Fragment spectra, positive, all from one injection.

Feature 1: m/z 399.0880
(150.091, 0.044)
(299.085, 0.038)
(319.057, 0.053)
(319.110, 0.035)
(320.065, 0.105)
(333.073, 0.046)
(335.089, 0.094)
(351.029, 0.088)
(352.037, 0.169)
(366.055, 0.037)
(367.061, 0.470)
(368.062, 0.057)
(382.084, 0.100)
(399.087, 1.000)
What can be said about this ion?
Losses from the precursor: CH4O to 367.061. Small ions: 150.091 C9H12NO+. Observed at 8.8 min.

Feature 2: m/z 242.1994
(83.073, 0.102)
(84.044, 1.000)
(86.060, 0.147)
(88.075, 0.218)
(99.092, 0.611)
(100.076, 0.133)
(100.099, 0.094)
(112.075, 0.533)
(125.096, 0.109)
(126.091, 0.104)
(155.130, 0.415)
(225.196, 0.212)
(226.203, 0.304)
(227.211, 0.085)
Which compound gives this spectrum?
No confident match or formula. Observed at 9.0 min.

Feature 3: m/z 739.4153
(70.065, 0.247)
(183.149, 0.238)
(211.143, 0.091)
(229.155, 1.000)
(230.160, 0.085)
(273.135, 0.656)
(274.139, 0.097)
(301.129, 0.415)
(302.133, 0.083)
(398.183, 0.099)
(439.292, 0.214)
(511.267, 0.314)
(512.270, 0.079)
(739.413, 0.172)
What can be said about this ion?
Fragments: 301.129 C15H17N4O3+, 273.135 C14H17N4O2+, 229.155 C11H21N2O3+, 70.065 C4H8N+. Ion C37H55N8O8+, likely [M+H]+ of C37H54N8O8; structure open. Class: Carboxylic acids and derivatives. Observed at 8.7 min.

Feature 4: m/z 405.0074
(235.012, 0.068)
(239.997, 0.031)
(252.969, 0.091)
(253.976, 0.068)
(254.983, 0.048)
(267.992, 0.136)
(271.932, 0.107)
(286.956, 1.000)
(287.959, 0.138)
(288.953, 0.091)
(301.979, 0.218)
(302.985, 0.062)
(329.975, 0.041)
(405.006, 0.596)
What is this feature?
Likely inorganic or metal-containing ion. Observed at 8.3 min.

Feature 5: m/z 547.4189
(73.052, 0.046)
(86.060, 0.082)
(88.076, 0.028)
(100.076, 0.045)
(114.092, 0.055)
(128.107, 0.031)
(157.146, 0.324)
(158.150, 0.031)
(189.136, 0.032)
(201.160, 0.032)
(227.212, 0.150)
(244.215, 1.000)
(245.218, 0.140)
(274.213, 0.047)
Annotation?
Ion formula probably C26H55N6O6+. Observed at 9.1 min.
Candidates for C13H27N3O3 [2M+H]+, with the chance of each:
Fragin, CCCCCCCC(=O)NCC(C(C)C)[N+]([O-])=NO: 30%
other: 70%

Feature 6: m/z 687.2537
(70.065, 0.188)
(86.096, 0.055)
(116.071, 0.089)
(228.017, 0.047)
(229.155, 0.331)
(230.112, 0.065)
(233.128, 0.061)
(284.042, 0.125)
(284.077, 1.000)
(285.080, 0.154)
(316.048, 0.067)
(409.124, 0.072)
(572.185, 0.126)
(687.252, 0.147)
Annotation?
Small ions: 116.071 C5H10NO2+, 86.096 C5H12N+, 70.065 C4H8N+. Commonly read as 70.065 (proline immonium), though other structures fit. Observed at 8.9 min.

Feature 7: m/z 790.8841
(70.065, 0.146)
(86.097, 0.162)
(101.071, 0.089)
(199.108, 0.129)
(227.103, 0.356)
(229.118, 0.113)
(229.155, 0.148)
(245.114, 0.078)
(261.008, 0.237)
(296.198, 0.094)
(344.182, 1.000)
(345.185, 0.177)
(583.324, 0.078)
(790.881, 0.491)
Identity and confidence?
Small ions: 101.071 C4H9N2O+, 86.097 C5H12N+, 70.065 C4H8N+. Commonly read as 86.097 (leucine or isoleucine immonium), though other structures fit. Observed at 8.8 min.

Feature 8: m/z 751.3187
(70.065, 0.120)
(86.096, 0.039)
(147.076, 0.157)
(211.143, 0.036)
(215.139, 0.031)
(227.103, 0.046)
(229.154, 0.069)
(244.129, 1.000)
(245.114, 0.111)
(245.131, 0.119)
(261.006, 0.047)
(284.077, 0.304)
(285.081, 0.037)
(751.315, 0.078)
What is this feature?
Small ions: 147.076 C5H11N2O3+, 70.065 C4H8N+. Observed at 8.3 min.

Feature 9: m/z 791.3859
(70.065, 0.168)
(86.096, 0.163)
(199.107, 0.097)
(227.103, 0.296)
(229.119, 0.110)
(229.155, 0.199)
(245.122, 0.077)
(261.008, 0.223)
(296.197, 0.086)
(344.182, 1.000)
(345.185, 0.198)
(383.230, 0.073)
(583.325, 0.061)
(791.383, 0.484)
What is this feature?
Small ions: 86.096 C5H12N+, 70.065 C4H8N+. Commonly read as 86.096 (leucine or isoleucine immonium), 70.065 (proline immonium), though other structures fit. Observed at 8.8 min.

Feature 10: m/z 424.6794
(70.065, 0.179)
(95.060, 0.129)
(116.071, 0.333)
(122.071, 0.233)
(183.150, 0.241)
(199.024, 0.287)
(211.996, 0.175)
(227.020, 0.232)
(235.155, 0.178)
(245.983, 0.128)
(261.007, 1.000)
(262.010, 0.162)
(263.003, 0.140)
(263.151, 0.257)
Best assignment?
Small ions: 122.071 C6H8N3+, 116.071 C5H10NO2+, 95.060 C5H7N2+, 70.065 C4H8N+. Commonly read as 70.065 (proline immonium), though other structures fit. Observed at 8.4 min.

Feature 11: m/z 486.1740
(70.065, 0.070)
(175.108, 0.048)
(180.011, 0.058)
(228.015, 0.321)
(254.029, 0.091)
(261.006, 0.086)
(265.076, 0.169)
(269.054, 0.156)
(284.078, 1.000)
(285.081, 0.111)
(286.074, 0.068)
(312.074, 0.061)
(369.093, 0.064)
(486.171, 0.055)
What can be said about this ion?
Small ions: 70.065 C4H8N+. Observed at 8.5 min.

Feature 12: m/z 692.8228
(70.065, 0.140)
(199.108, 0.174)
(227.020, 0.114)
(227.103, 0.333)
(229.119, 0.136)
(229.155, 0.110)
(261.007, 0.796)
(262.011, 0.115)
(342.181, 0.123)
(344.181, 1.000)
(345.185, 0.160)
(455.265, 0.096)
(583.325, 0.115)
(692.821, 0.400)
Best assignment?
Small ions: 70.065 C4H8N+. Observed at 8.5 min.

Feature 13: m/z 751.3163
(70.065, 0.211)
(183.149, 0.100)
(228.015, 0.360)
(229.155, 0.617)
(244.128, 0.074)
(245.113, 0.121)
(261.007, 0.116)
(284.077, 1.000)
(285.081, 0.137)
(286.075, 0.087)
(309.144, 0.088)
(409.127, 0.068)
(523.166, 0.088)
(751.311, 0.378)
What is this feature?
Small ions: 70.065 C4H8N+. Commonly read as 70.065 (proline immonium), though other structures fit. Observed at 8.7 min.

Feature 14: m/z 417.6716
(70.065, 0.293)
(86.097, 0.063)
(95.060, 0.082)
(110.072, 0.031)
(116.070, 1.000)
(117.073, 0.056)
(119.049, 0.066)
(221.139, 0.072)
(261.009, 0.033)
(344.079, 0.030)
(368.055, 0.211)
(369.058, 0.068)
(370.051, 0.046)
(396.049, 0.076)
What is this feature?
Small ions: 116.070 C5H10NO2+, 95.060 C5H7N2+, 86.097 C5H12N+, 70.065 C4H8N+. Commonly read as 70.065 (proline immonium), though other structures fit. Observed at 8.6 min.

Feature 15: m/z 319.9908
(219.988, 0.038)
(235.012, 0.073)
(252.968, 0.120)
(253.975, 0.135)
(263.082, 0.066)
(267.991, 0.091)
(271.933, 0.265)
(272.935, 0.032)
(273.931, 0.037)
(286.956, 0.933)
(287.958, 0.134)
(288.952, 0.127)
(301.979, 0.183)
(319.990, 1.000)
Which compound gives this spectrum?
Likely inorganic or metal-containing ion. Observed at 8.3 min.

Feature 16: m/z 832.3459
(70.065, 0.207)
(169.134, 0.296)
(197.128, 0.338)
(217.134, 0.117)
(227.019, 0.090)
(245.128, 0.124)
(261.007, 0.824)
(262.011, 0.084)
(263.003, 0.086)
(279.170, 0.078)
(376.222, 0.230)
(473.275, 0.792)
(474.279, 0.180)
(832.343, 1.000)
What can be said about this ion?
Small ions: 169.134 C9H17N2O+, 70.065 C4H8N+. Commonly read as 70.065 (proline immonium), though other structures fit. Observed at 8.3 min.

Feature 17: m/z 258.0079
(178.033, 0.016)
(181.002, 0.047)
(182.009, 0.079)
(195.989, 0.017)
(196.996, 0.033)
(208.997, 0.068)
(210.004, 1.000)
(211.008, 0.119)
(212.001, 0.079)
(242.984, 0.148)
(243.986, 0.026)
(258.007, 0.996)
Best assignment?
Losses from the precursor: CH4S to 210.004. Main product ions: 210.004 C9H8NOS2+, 182.009 C8H8NS2+. Ion formula probably C10H12NOS3+. Observed at 8.5 min.
Candidates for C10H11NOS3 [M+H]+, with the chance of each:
CSc1cc(O)c(SC)c2sc(C)nc12 (in silico): 13%
other: 87%

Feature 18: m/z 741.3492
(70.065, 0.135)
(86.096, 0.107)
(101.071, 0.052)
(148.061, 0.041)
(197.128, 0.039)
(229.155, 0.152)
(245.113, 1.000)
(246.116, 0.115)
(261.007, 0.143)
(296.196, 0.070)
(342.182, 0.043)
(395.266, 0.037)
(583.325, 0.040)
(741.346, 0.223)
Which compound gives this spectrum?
Small ions: 101.071 C4H9N2O+, 86.096 C5H12N+, 70.065 C4H8N+. Observed at 8.5 min.

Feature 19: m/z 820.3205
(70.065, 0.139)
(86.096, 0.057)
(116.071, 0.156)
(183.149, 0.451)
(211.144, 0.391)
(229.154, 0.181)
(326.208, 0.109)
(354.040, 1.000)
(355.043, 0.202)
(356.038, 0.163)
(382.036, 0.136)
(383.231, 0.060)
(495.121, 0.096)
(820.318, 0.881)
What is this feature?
Small ions: 116.071 C5H10NO2+, 86.096 C5H12N+, 70.065 C4H8N+. Observed at 8.7 min.

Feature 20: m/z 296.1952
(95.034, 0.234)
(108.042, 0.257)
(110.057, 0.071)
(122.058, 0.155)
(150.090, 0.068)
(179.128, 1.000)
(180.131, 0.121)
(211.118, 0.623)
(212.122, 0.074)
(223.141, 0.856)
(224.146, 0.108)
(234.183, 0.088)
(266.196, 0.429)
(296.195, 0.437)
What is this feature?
Likely Fragin, CCCCCCCC(=O)NCC(C(C)C)[N+]([O-])=NO (C13H27N3O3, [M+Na]+). This ion alone may not settle the call. Observed at 9.1 min.

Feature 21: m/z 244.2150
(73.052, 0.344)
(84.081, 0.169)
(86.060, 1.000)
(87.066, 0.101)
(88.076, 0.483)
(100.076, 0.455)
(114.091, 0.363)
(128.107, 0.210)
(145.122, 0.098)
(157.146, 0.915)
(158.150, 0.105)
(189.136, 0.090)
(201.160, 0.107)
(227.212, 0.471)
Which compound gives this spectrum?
No annotation. Observed at 9.1 min.

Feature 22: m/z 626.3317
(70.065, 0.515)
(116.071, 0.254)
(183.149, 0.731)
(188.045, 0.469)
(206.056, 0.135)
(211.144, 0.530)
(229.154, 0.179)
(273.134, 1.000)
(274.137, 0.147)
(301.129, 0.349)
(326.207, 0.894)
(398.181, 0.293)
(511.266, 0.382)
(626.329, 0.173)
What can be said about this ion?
Assigned ions: 511.266 C26H35N6O5+, 398.181 C20H24N5O4+, 273.134 C14H17N4O2+, 211.144 C11H19N2O2+, 188.045 C9H6N3O2+, 70.065 C4H8N+. Ion C31H44N7O7+, likely [M+H]+ of C31H43N7O7; structure open. Observed at 8.3 min.

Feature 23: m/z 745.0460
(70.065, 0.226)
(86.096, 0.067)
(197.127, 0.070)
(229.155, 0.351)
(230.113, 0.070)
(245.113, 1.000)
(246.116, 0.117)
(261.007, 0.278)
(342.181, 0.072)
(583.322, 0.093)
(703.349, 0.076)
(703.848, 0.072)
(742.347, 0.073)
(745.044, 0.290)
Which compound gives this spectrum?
Small ions: 70.065 C4H8N+. Commonly read as 70.065 (proline immonium), though other structures fit. Observed at 8.6 min.

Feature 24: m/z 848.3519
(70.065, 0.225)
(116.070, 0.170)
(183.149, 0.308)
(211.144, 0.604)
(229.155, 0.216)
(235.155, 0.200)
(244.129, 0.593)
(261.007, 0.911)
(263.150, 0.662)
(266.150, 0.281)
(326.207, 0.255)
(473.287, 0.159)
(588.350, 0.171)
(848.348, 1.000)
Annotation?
Small ions: 116.070 C5H10NO2+, 70.065 C4H8N+. Commonly read as 70.065 (proline immonium), though other structures fit. Observed at 8.5 min.

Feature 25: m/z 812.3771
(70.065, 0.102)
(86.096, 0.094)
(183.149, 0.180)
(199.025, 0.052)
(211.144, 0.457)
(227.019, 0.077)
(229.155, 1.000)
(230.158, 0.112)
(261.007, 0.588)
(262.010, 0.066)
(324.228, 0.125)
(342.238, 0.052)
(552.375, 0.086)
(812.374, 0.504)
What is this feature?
Small ions: 86.096 C5H12N+, 70.065 C4H8N+. Observed at 8.4 min.

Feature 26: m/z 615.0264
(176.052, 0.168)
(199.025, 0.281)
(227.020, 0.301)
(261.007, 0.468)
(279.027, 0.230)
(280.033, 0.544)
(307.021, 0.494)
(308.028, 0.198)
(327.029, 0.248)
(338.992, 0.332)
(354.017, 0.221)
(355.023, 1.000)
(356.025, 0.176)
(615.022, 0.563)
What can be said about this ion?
Unknown. Observed at 8.9 min.

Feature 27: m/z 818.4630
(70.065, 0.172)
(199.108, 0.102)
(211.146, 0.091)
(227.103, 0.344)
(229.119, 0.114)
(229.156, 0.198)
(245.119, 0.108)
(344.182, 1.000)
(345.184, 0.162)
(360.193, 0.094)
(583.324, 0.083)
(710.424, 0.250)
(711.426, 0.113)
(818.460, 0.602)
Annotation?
Small ions: 70.065 C4H8N+. Commonly read as 70.065 (proline immonium), though other structures fit. Observed at 8.3 min.

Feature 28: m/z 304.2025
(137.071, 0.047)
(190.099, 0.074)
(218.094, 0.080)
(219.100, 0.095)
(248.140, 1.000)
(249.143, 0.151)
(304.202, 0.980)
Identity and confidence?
Losses from the precursor: C4H8 to 248.140. Fragment formulas: 248.140 C13H18N3O2+, 137.071 C7H9N2O+. Ion C17H26N3O2+, likely [M+H]+ of C17H25N3O2; structure open. Observed at 8.6 min.

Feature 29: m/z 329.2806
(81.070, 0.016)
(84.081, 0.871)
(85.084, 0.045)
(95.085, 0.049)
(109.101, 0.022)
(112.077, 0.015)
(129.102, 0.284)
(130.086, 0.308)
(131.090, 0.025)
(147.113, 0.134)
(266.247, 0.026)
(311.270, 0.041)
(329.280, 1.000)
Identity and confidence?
Main product ions: 130.086 C6H12NO2+, 129.102 C6H13N2O+, 84.081 C5H10N+. Tentatively Lauroyl Lysine, CCCCCCCCCCCC(=O)NCCCCC(N)C(=O)O or a related isomer (C18H36N2O3, [M+H]+). Class: Carboxylic acids and derivatives. Observed at 8.6 min.
Candidates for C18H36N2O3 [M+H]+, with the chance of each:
Lauroyl Lysine, CCCCCCCCCCCC(=O)NCCCCC(N)C(=O)O: 63%
Lys-C12:0, CCCCCCCCCCCC(=O)NC(CCCCN)C(=O)O: 10%
other: 27%

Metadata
Species: Burkholderia
Acquired on: impact
Sample: strain: Burkholderia cenocepacia K56-2; medium: LB; extract: solid-phase extraction; genotype: hmgA variant
Dataset: Burkholderia trimethoprim LB
